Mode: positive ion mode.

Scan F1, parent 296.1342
[x=70.065 y=0.121 <C4H8N+> / x=72.081 y=0.187 <C4H10N+> / x=84.081 y=0.322 <C5H10N+> / x=86.096 y=0.380 <C5H12N+> / x=114.066 y=0.207 <C4H8N3O+ (C8H10N2O3 lost)> / x=120.081 y=0.160 <C8H10N+ (C4H8N4O4 lost)> / x=129.102 y=0.118 <C6H13N2O+ (C6H5N3O3 lost)> / x=164.093 y=1.000 <C7H10N5+ (C5H8O4 lost)> / x=182.129 y=0.431 <C9H16N3O+ (C3H2N2O3 lost)> / x=183.132 y=0.114]
Tentatively n6-ethyladenosine, CCNc1ncnc2c1ncn2C1OC(CO)C(O)C1O or a related isomer (C12H17N5O4, [M+H]+). This scan alone may not settle the call. (p = 0.52). Eluted at 0.9 min.
Possible structures for C12H17N5O4 [M+H]+ (probability): n6-ethyladenosine, CCNc1ncnc2c1ncn2C1OC(CO)C(O)C1O 26%; N6,N6-Dimethyladenosine, CN(C)c1ncnc2c1ncn2C1OC(CO)C(O)C1O 3%; none of these 71%

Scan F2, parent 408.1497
[x=84.081 y=0.122 <C5H10N+> / x=150.055 y=0.138 <C8H8NO2+> / x=151.039 y=0.365 <C8H7O3+> / x=178.050 y=0.220 <C9H8NO3+> / x=179.034 y=1.000 <C9H7O4+> / x=182.045 y=0.158 <C8H8NO4+> / x=182.081 y=0.120 <C9H12NO3+> / x=196.060 y=0.180 <C9H10NO4+> / x=238.070 y=0.175 / x=358.113 y=0.146 <C15H20NO9+ (CH6O2 lost)>]
C16H26NO11+; most likely C16H25NO11 as [M+H]+. No structure assigned. Class: Organooxygen compounds. (p = 0.88). Eluted at 1.0 min.
Possible structures for C16H25NO11 [M+H]+ (probability): COC1(C(=O)O)CC(O)C(NC(C)=O)C(C(OC(C)=O)C(O)COC(C)=O)O1 (in silico) 8%; COC1(C(=O)O)CC(OC(C)=O)C(NC(C)=O)C(C(O)C(O)COC(C)=O)O1 4%; none of these 88%

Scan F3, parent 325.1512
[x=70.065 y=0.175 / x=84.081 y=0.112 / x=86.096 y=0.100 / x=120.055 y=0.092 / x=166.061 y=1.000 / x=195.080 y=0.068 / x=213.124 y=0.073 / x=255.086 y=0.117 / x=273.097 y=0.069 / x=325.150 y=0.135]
By mass alone: 120.055 C6H6N3+, 86.096 C5H12N+, 84.081 C5H10N+, 70.065 C4H8N+. Often a marker: 70.065 (proline immonium); isomers are possible. Eluted at 1.0 min.

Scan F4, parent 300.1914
[x=70.065 y=0.291 <C4H8N+> / x=84.044 y=0.112 <C4H6NO+> / x=84.081 y=0.115 <C5H10N+> / x=86.096 y=0.355 <C5H12N+> / x=114.066 y=1.000 <C4H8N3O+ (C10H18O3 lost)> / x=116.071 y=0.564 <C5H10NO2+ (C9H16N2O2 lost)> / x=128.071 y=0.082 <C6H10NO2+ (C8H16N2O2 lost)> / x=157.134 y=0.116 <C8H17N2O+ (C6H9NO3 lost)> / x=229.154 y=0.106 <C11H21N2O3+ (C3H5NO lost)> / x=300.191 y=0.082 <C14H26N3O4+ precursor>]
C14H26N3O4+; most likely C14H25N3O4 as [M+H]+. No structure assigned. This scan alone may not settle the call. (p = 0.86). Eluted at 1.0 min.
Possible structures for C14H25N3O4 [M+H]+ (probability): Ala-Pro-Ile, CCC(C)C(NC(=O)C1CCCN1C(=O)C(C)N)C(=O)O 24%; Ala-Ile-Pro, CCC(C)C(NC(=O)C(C)N)C(=O)N1CCCC1C(=O)O 7%; Ala-Pro-Leu, CC(C)CC(NC(=O)C1CCCN1C(=O)C(C)N)C(=O)O 5%; Ala-Leu-Pro, CC(C)CC(NC(=O)C(C)N)C(=O)N1CCCC1C(=O)O 3%; none of these 61%

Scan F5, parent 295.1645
[x=69.070 y=0.051 <C5H9+> / x=84.044 y=0.062 <C4H6NO+> / x=86.096 y=1.000 <C5H12N+> / x=120.081 y=0.147 <C8H10N+ (C7H13NO4 lost)> / x=136.076 y=0.032 / x=166.086 y=0.124 <C9H12NO2+ (C6H11NO2 lost)> / x=182.081 y=0.069 <C9H12NO3+ (C6H11NO lost)> / x=231.112 y=0.068 <C13H15N2O2+ (C2H8O2 lost)> / x=277.118 y=0.046]
Tentatively H-Leu-Tyr-OH, CC(C)CC(N)C(=O)NC(Cc1ccc(O)cc1)C(=O)O or a related isomer (C15H22N2O4, [M+H]+). Class: Carboxylic acids and derivatives. (p = 0.56). Eluted at 1.0 min.
Possible structures for C15H22N2O4 [M+H]+ (probability): H-Leu-Tyr-OH, CC(C)CC(N)C(=O)NC(Cc1ccc(O)cc1)C(=O)O 56%; Ile-Tyr, CCC(C)C(N)C(=O)NC(Cc1ccc(O)cc1)C(=O)O 11%; none of these 33%

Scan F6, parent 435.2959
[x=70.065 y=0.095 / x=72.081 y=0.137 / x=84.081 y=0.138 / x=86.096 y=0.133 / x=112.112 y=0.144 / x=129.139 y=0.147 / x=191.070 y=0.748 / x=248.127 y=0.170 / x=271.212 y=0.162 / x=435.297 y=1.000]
By mass alone: 129.139 C7H17N2+, 112.112 C7H14N+, 86.096 C5H12N+, 84.081 C5H10N+, 72.081 C4H10N+, 70.065 C4H8N+. Often a marker: 86.096 (leucine or isoleucine immonium), 84.081 (lysine or pipecolate immonium); isomers are possible. Candidate ion formulas, none certain: C23H39N4O4+, score 0.38. Eluted at 1.0 min.

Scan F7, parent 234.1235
[x=72.081 y=0.377 <C4H10N+ (C8H6N2O2 lost)> / x=73.084 y=0.151 / x=86.097 y=0.078 <C5H12N+ (C7H4N2O2 lost)> / x=95.060 y=0.722 <C5H7N2+ (C7H9NO2 lost)> / x=96.081 y=0.220 <C6H10N+ (C6H6N2O2 lost)> / x=108.081 y=0.276 <C7H10N+ (C5H6N2O2 lost)> / x=146.097 y=0.099 <C10H12N+ (C2H4N2O2 lost)> / x=190.134 y=1.000 <C11H16N3+ (CO2 lost)> / x=210.024 y=0.068 / x=234.124 y=0.090 <C12H16N3O2+ precursor>]
C12H16N3O2+; most likely C12H15N3O2 as [M+H]+. No structure assigned. (p = 0.77). Eluted at 1.0 min.
Possible structures for C12H15N3O2 [M+H]+ (probability): Cc1ccc(C)n1C(Cc1cnc[nH]1)C(=O)O 36%; none of these 64%

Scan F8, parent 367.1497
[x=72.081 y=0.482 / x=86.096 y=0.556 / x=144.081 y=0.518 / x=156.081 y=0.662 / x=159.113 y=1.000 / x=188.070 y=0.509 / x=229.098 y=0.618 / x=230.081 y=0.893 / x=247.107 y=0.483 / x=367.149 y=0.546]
Candidate ion formulas, none certain: C17H23N2O7+, score 0.78. Assuming C17H23N2O7+: fragments: 247.107 C13H15N2O3+, 230.081 C13H12NO3+, 229.098 C13H13N2O2+, 188.070 C11H10NO2+, 159.113 C7H15N2O2+, 156.081 C11H10N+, 144.081 C10H10N+, 86.096 C5H12N+, 72.081 C4H10N+. Eluted at 1.0 min.

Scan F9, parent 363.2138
[x=57.070 y=0.262 <C4H9+> / x=74.060 y=0.266 <C3H8NO+> / x=86.096 y=0.573 <C5H12N+> / x=118.086 y=0.270 <C5H12NO2+> / x=140.071 y=0.245 <C7H10NO2+> / x=150.091 y=0.252 <C9H12NO+> / x=168.066 y=0.240 <C8H10NO3+ (C8H21NO4 lost)> / x=203.103 y=0.567 <C8H15N2O4+ (C8H16O3 lost)> / x=231.097 y=0.287 <C9H15N2O5+ (C7H16O2 lost)> / x=309.180 y=1.000 <C16H25N2O4+ (3 H2O lost)>]
Tentative composition C16H31N2O7+. This scan alone may not settle the call. (p = 0.71). Eluted at 1.1 min.

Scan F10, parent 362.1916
[x=74.060 y=0.361 <C3H8NO+> / x=86.097 y=0.406 <C5H12N+> / x=102.055 y=0.189 <C4H8NO2+> / x=132.102 y=0.213 <C6H14NO2+> / x=140.071 y=0.387 <C7H10NO2+> / x=168.066 y=0.258 <C8H10NO3+ (C7H18N2O4 lost)> / x=185.092 y=0.183 <C8H13N2O3+ (C7H15NO4 lost)> / x=203.103 y=1.000 <C8H15N2O4+ (C7H13NO3 lost)> / x=231.097 y=0.691 <C9H15N2O5+ (C6H13NO2 lost)> / x=309.180 y=0.253]
Tentatively Thr-Glu-Ile, CCC(C)C(NC(=O)C(CCC(=O)O)NC(=O)C(N)C(C)O)C(=O)O or a related isomer (C15H27N3O7, [M+H]+). Class: Polypeptides. (p = 0.51). Eluted at 1.1 min.
Possible structures for C15H27N3O7 [M+H]+ (probability): Thr-Glu-Leu, CC(C)CC(NC(=O)C(CCC(=O)O)NC(=O)C(N)C(C)O)C(=O)O 25%; Thr-Glu-Ile, CCC(C)C(NC(=O)C(CCC(=O)O)NC(=O)C(N)C(C)O)C(=O)O 9%; none of these 66%

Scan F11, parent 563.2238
[x=72.081 y=0.083 <C4H10N+> / x=84.081 y=1.000 <C5H10N+> / x=128.071 y=0.107 <C6H10NO2+> / x=130.086 y=0.865 <C6H12NO2+> / x=239.070 y=0.321 <C15H11O3+> / x=267.066 y=0.101 <C16H11O4+> / x=269.080 y=0.156 <C16H13O4+> / x=293.079 y=0.125 <C18H13O4+> / x=545.207 y=0.100 / x=563.221 y=0.521 <C27H35N2O11+ precursor>]
Tentative composition C27H35N2O11+. (p = 0.72). Eluted at 1.1 min.

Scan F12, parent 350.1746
[x=72.081 y=1.000 <C4H10N+> / x=74.060 y=0.237 <C3H8NO+> / x=84.081 y=0.271 <C5H10N+> / x=86.096 y=0.374 <C5H12N+> / x=120.081 y=0.333 <C8H10N+> / x=128.107 y=0.312 <C7H14NO+> / x=150.058 y=0.372 <C5H12NO2S+> / x=173.129 y=0.496 <C8H17N2O2+ (C6H11NO3S lost)> / x=201.123 y=0.452 <C9H17N2O3+ (C5H11NO2S lost)> / x=251.105 y=0.321 <C9H19N2O4S+ (C5H9NO lost)>]
Tentatively Val-Thr-Met, CSCCC(NC(=O)C(NC(=O)C(N)C(C)C)C(C)O)C(=O)O or a related isomer (C14H27N3O5S, [M+H]+). Class: Polypeptides. (p = 0.52). Eluted at 1.1 min.
Possible structures for C14H27N3O5S [M+H]+ (probability): Val-Thr-Met, CSCCC(NC(=O)C(NC(=O)C(N)C(C)C)C(C)O)C(=O)O 36%; none of these 64%

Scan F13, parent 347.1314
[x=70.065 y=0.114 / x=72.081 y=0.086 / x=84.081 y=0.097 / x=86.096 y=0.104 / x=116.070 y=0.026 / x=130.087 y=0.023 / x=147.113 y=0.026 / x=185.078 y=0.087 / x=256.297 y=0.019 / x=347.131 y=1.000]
Losses from the precursor: C6H10O5 to 185.078. By mass alone: 147.113 C6H15N2O2+, 130.087 C6H12NO2+, 116.070 C5H10NO2+, 86.096 C5H12N+, 84.081 C5H10N+, 72.081 C4H10N+, 70.065 C4H8N+. Often a marker: 86.096 (leucine or isoleucine immonium), 84.081 (lysine or pipecolate immonium), 70.065 (proline immonium); isomers are possible. Eluted at 1.2 min.

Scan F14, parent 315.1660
[x=70.065 y=0.322 <C4H8N+> / x=72.081 y=0.084 <C4H10N+> / x=84.081 y=0.119 <C5H10N+> / x=86.096 y=0.155 <C5H12N+> / x=114.066 y=1.000 <C4H8N3O+> / x=116.071 y=0.153 / x=149.060 y=0.222 <C9H9O2+ (C4H14N4O3 lost)> / x=166.061 y=0.091 <C7H8N3O2+ (C6H15NO3 lost)> / x=169.134 y=0.085 <C9H17N2O+ (C4H6N2O4 lost)> / x=173.128 y=0.092 <C8H17N2O2+ (C5H6N2O3 lost)>]
C13H23N4O5+; most likely C13H22N4O5 as [M+H]+. No structure assigned. This scan alone may not settle the call. (p = 0.79). Eluted at 1.2 min.

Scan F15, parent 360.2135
[x=70.065 y=0.034 / x=72.081 y=0.030 / x=84.081 y=0.037 / x=86.096 y=1.000 <C5H12N+> / x=129.102 y=0.043 <C6H13N2O+> / x=173.129 y=0.035 / x=199.180 y=0.353 <C11H23N2O+ (C5H7NO5 lost)> / x=227.175 y=0.126 <C12H23N2O2+ (C4H7NO4 lost)> / x=247.128 y=0.076 <C10H19N2O5+ (C6H11NO lost)>]
C16H30N3O6+; most likely C16H29N3O6 as [M+H]+. No structure assigned. (p = 1.00). Eluted at 1.2 min.
Possible structures for C16H29N3O6 [M+H]+ (probability): Ile-Ile-Asp, CCC(C)C(N)C(=O)NC(C(=O)NC(CC(=O)O)C(=O)O)C(C)CC 11%; Ile-Leu-Asp, CCC(C)C(N)C(=O)NC(CC(C)C)C(=O)NC(CC(=O)O)C(=O)O 9%; Leu-Ile-Asp, CCC(C)C(NC(=O)C(N)CC(C)C)C(=O)NC(CC(=O)O)C(=O)O 8%; Leu-Leu-Asp, CC(C)CC(N)C(=O)NC(CC(C)C)C(=O)NC(CC(=O)O)C(=O)O 6%; none of these 66%

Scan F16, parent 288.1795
[x=70.066 y=0.382 <C4H8N+> / x=72.081 y=0.355 <C4H10N+> / x=84.081 y=0.439 <C5H10N+> / x=86.096 y=1.000 <C5H12N+> / x=90.977 y=0.285 / x=129.102 y=0.117 / x=140.034 y=0.135 <C6H6NO3+ (C8H20O2 lost)> / x=144.138 y=0.281 <C8H18NO+ (C6H8O4 lost)> / x=175.120 y=0.121 / x=237.909 y=0.325]
Tentative composition C14H26NO5+. This spectrum alone may not be enough to confirm it. (p = 0.53). Eluted at 1.3 min.

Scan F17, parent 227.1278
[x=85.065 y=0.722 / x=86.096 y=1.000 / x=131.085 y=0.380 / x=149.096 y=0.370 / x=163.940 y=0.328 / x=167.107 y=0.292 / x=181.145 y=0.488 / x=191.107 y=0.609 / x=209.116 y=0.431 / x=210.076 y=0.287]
Losses from the precursor: 2 H2O to 191.107, C2H4O2 to 167.107. By mass alone: 149.096 C10H13O+, 86.096 C5H12N+, 85.065 C5H9O+. Often a marker: 86.096 (leucine or isoleucine immonium); isomers are possible. Eluted at 1.3 min.

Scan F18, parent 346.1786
[x=70.065 y=0.577 <C4H8N+> / x=72.081 y=0.384 <C4H10N+> / x=84.081 y=0.306 <C5H10N+> / x=86.096 y=0.526 <C5H12N+> / x=104.053 y=0.232 <C4H10NS+> / x=116.070 y=1.000 <C5H10NO2+> / x=129.102 y=0.214 <C6H13N2O+> / x=155.118 y=0.523 <C8H15N2O+ (C7H13NO3S lost)> / x=203.122 y=0.529 <C9H19N2OS+ (C6H9NO3 lost)> / x=247.111 y=0.105 <C10H19N2O3S+ (C5H9NO lost)>]
Tentatively Val-Met-Pro, CSCCC(NC(=O)C(N)C(C)C)C(=O)N1CCCC1C(=O)O or a related isomer (C15H27N3O4S, [M+H]+). Class: Carboxylic acids and derivatives. (p = 0.52). Eluted at 1.4 min.
Possible structures for C15H27N3O4S [M+H]+ (probability): Val-Met-Pro, CSCCC(NC(=O)C(N)C(C)C)C(=O)N1CCCC1C(=O)O 41%; none of these 59%

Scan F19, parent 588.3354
[x=86.096 y=1.000 <C5H12N+> / x=130.050 y=0.271 <C5H8NO3+> / x=147.076 y=0.833 <C5H11N2O3+> / x=198.087 y=0.126 <C8H12N3O3+> / x=199.181 y=0.477 <C11H23N2O+> / x=201.087 y=0.061 <C8H13N2O4+> / x=218.114 y=0.263 / x=227.177 y=0.195 / x=311.171 y=0.102 / x=362.165 y=0.110 <C13H24N5O7+>]
C25H46N7O9+; most likely C25H45N7O9 as [M+H]+. No structure assigned. Class: Polypeptides. (p = 0.90). Eluted at 1.4 min.

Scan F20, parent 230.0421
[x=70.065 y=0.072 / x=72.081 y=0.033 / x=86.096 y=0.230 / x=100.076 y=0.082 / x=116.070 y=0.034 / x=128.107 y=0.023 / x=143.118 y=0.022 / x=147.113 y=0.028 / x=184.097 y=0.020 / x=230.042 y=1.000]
The ion is C10H9NNaO4+. Another ion of the same compound would help confirm this. Eluted at 1.5 min.

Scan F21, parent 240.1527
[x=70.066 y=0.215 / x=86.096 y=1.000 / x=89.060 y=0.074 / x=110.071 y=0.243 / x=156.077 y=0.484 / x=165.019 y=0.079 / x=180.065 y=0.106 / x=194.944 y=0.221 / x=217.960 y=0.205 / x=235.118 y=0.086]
By mass alone: 110.071 C5H8N3+, 86.096 C5H12N+, 70.066 C4H8N+. Often a marker: 110.071 (histidine immonium), 86.096 (leucine or isoleucine immonium), 70.066 (proline immonium); isomers are possible. Eluted at 1.6 min.

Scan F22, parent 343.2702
[x=72.081 y=0.136 <C4H10N+> / x=86.097 y=0.198 <C5H12N+> / x=100.076 y=0.432 <C5H10NO+> / x=114.091 y=0.061 <C6H12NO+> / x=128.107 y=0.332 <C7H14NO+> / x=171.149 y=0.177 <C9H19N2O+ (C8H16N2O2 lost)> / x=178.072 y=0.094 / x=188.176 y=0.332 <C9H22N3O+ (C8H13NO2 lost)> / x=213.160 y=0.223 <C11H21N2O2+ (C6H14N2O lost)> / x=343.270 y=1.000 <C17H35N4O3+ precursor>]
C17H35N4O3+; most likely C17H34N4O3 as [M+H]+. No structure assigned. (p = 0.76). Eluted at 1.6 min.

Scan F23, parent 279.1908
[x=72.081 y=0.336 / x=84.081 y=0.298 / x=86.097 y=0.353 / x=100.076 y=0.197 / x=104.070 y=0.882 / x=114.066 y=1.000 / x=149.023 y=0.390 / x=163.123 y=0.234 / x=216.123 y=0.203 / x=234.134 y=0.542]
Losses from the precursor: C2H7N to 234.134. By mass alone: 163.123 C10H15N2+, 104.070 C4H10NO2+, 100.076 C5H10NO+, 86.097 C5H12N+, 84.081 C5H10N+, 72.081 C4H10N+. Often a marker: 86.097 (leucine or isoleucine immonium), 84.081 (lysine or pipecolate immonium); isomers are possible. Eluted at 1.6 min.

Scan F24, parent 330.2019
[x=70.065 y=0.347 <C4H8N+> / x=72.081 y=0.145 <C4H10N+> / x=74.060 y=0.068 <C3H8NO+> / x=84.044 y=0.055 <C4H6NO+> / x=84.081 y=0.157 <C5H10N+> / x=86.097 y=0.541 <C5H12N+> / x=101.071 y=0.144 <C4H9N2O+> / x=116.071 y=1.000 <C5H10NO2+> / x=187.144 y=0.916 <C9H19N2O2+ (C6H9NO3 lost)> / x=215.139 y=0.216 <C10H19N2O3+ (C5H9NO2 lost)>]
C15H28N3O5+; most likely C15H27N3O5 as [M+H]+. No structure assigned. Class: Carboxylic acids and derivatives. (p = 1.00). Eluted at 1.6 min.
Possible structures for C15H27N3O5 [M+H]+ (probability): Thr-Ile-Pro, CCC(C)C(NC(=O)C(N)C(C)O)C(=O)N1CCCC1C(=O)O 17%; Thr-Leu-Pro, CC(C)CC(NC(=O)C(N)C(C)O)C(=O)N1CCCC1C(=O)O 9%; none of these 74%

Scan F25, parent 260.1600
[x=84.081 y=0.257 <C5H10N+ (C6H12N2O4 lost)> / x=86.096 y=0.588 <C5H12N+ (C6H10N2O4 lost)> / x=129.102 y=0.179 <C6H13N2O+ (C5H9NO3 lost)> / x=132.102 y=0.177 <C6H14NO2+ (C5H8N2O2 lost)> / x=136.076 y=0.215 <C8H10NO+ (C3H12N2O3 lost)> / x=145.076 y=0.216 <C9H9N2+ (C2H13NO4 lost)> / x=166.086 y=0.423 <C9H12NO2+ (C2H10N2O2 lost)> / x=170.060 y=0.427 / x=188.071 y=1.000 / x=226.107 y=0.342]
Tentative composition C11H22N3O4+. (p = 0.50). Eluted at 1.7 min.

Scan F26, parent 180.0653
[x=93.057 y=0.343 <C6H7N+•> / x=111.968 y=0.268 / x=120.044 y=1.000 <C7H6NO+ (C2H4O2 lost)> / x=120.081 y=0.093 / x=121.053 y=0.118 <C7H7NO+•> / x=129.979 y=0.107 / x=139.982 y=0.082 / x=146.060 y=0.088 / x=157.973 y=0.066 / x=180.066 y=0.100 <C9H10NO3+ precursor>]
C9H10NO3+; most likely C9H9NO3 as [M+H]+. No structure assigned. (p = 0.83). Eluted at 1.7 min.

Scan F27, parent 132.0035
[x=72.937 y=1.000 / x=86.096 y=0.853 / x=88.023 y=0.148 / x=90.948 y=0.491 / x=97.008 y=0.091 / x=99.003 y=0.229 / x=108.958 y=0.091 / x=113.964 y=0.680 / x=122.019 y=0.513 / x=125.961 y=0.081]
Not annotated. Eluted at 1.8 min.

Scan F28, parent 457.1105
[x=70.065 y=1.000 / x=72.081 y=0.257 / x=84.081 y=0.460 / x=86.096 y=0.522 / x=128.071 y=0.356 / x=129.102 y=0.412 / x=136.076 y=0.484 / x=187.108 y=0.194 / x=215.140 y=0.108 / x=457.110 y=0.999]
By mass alone: 136.076 C8H10NO+, 128.071 C6H10NO2+, 86.096 C5H12N+, 84.081 C5H10N+, 72.081 C4H10N+, 70.065 C4H8N+. Often a marker: 136.076 (tyrosine immonium), 86.096 (leucine or isoleucine immonium), 84.081 (lysine or pipecolate immonium); isomers are possible. Candidate ion formulas, none certain: C17H22N4O9P+, score 0.24. Eluted at 2.0 min.

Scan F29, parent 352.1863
[x=70.065 y=0.115 <C4H8N+> / x=72.081 y=0.122 <C4H10N+> / x=75.055 y=0.174 <C2H7N2O+> / x=84.081 y=0.158 <C5H10N+> / x=86.096 y=0.585 <C5H12N+> / x=136.076 y=0.224 <C8H10NO+> / x=143.118 y=1.000 <C7H15N2O+> / x=165.055 y=0.204 <C9H9O3+ (C8H17N3O2 lost)> / x=171.113 y=0.168 <C8H15N2O2+ (C9H11NO3 lost)> / x=182.081 y=0.298 <C9H12NO3+ (C8H14N2O2 lost)>]
Tentatively Gly-Ile-Tyr, CCC(C)C(NC(=O)CN)C(=O)NC(Cc1ccc(O)cc1)C(=O)O or a related isomer (C17H25N3O5, [M+H]+). (p = 0.51). Eluted at 2.0 min.
Possible structures for C17H25N3O5 [M+H]+ (probability): Gly-Leu-Tyr, CC(C)CC(NC(=O)CN)C(=O)NC(Cc1ccc(O)cc1)C(=O)O 7%; Gly-Ile-Tyr, CCC(C)C(NC(=O)CN)C(=O)NC(Cc1ccc(O)cc1)C(=O)O 6%; Ile-Gly-Tyr, CCC(C)C(N)C(=O)NCC(=O)NC(Cc1ccc(O)cc1)C(=O)O 6%; Leu-Gly-Tyr, CC(C)CC(N)C(=O)NCC(=O)NC(Cc1ccc(O)cc1)C(=O)O 5%; none of these 76%

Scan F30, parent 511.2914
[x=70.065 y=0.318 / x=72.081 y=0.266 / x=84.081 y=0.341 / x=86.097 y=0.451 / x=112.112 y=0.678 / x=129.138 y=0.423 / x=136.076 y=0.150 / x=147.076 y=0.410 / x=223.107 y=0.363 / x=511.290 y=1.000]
By mass alone: 147.076 C5H11N2O3+, 136.076 C8H10NO+, 129.138 C7H17N2+, 112.112 C7H14N+, 86.097 C5H12N+, 84.081 C5H10N+, 72.081 C4H10N+, 70.065 C4H8N+. Often a marker: 136.076 (tyrosine immonium), 86.097 (leucine or isoleucine immonium), 84.081 (lysine or pipecolate immonium); isomers are possible. Candidate ion formulas, none certain: C28H39N4O5+, score 0.13. Eluted at 2.0 min.

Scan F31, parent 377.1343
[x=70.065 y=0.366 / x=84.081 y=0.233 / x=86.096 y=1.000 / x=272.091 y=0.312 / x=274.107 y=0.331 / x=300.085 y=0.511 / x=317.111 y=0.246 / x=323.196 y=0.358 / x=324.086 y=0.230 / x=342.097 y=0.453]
Losses from the precursor: H2O + NH3 to 342.097. By mass alone: 86.096 C5H12N+, 84.081 C5H10N+, 70.065 C4H8N+. Often a marker: 86.096 (leucine or isoleucine immonium), 84.081 (lysine or pipecolate immonium), 70.065 (proline immonium); isomers are possible. Candidate ion formulas, none certain: C18H21N2O7+, score 0.38. Eluted at 2.1 min.

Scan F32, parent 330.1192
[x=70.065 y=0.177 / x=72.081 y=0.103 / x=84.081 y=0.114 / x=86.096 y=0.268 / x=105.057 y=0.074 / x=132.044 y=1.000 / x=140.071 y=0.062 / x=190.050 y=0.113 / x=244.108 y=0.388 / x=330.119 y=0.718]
By mass alone: 140.071 C7H10NO2+, 86.096 C5H12N+, 84.081 C5H10N+, 72.081 C4H10N+, 70.065 C4H8N+. Often a marker: 86.096 (leucine or isoleucine immonium), 70.065 (proline immonium); isomers are possible. Eluted at 2.2 min.

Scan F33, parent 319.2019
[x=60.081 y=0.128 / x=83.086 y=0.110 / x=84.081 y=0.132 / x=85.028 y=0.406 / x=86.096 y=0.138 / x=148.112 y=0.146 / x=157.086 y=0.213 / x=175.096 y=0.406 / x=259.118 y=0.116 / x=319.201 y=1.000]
By mass alone: 157.086 C8H13O3+, 148.112 C10H14N+, 86.096 C5H12N+, 85.028 C4H5O2+, 84.081 C5H10N+, 83.086 C6H11+, 60.081 C3H10N+. Often a marker: 86.096 (leucine or isoleucine immonium), 85.028 (the acylcarnitine marker), 84.081 (lysine or pipecolate immonium); isomers are possible. Eluted at 2.3 min.

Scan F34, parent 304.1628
[x=72.045 y=0.194 <C3H6NO+> / x=72.081 y=1.000 <C4H10N+> / x=118.050 y=0.840 <C4H8NO3+ (C12H14N2 lost)> / x=132.081 y=0.225 <C9H10N+ (C7H12N2O3 lost)> / x=144.081 y=0.350 <C10H10N+ (C6H12N2O3 lost)> / x=159.092 y=0.801 <C10H11N2+ (C6H11NO3 lost)> / x=188.070 y=0.995 <C11H10NO2+ (C5H12N2O lost)> / x=205.097 y=0.623 <C11H13N2O2+ (C5H9NO lost)> / x=287.138 y=0.464 <C16H19N2O3+ (NH3 lost)> / x=304.166 y=0.209 <C16H22N3O3+ precursor>]
[M+H]+ of C16H21N3O3; probably Val-trp, CC(C)C(N)C(=O)NC(Cc1c[nH]c2ccccc12)C(=O)O or a near isomer. Class: Carboxylic acids and derivatives. (p = 0.73). Eluted at 2.3 min.
Possible structures for C16H21N3O3 [M+H]+ (probability): Val-trp, CC(C)C(N)C(=O)NC(Cc1c[nH]c2ccccc12)C(=O)O 73%; tryptophylvaline, CC(C)C(NC(=O)C(N)Cc1c[nH]c2ccccc12)C(=O)O 4%; 2-(2-aminopentanoylamino)-3-(1H-indol-3-yl)propanoic acid, CCCC(N)C(=O)NC(Cc1c[nH]c2ccccc12)C(=O)O 3%; none of these 20%

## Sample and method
Organism or sample type: Mus musculus
Instrument: Q Exactive
Preparation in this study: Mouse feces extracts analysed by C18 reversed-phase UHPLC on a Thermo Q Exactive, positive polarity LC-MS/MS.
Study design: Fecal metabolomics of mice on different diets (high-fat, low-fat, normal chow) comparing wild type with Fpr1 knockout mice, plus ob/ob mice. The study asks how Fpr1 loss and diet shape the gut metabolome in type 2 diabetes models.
Medium: normal chow diet
Genotype: wild type
Material: feces
Project: SEED - Fpr1
Keywords: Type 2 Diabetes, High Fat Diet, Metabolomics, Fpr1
